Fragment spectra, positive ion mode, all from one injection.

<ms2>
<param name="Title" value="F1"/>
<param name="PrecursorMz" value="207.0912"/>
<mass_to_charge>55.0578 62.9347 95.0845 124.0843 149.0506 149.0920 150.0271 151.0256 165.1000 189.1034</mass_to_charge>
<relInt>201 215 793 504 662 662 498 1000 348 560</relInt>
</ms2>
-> No formula scored well. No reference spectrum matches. Observed at 322 s.

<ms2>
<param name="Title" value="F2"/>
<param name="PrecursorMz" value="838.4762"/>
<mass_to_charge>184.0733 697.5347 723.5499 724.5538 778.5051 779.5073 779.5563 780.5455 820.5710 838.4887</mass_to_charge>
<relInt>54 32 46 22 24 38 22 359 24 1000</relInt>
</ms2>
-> Ion formula probably C48H69KN3O7+. Another ion of the same compound would help confirm this. Observed at 321 s.

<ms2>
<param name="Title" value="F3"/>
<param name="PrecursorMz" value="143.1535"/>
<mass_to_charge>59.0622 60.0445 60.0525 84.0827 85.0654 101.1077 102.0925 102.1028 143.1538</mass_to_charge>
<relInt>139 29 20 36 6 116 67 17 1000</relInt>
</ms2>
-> Ion formula probably C8H19N2+. The call may need more than this one scan. Observed at 321 s.

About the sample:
Sample: method: positive mode QTOF; run type: pooled QC
Dataset: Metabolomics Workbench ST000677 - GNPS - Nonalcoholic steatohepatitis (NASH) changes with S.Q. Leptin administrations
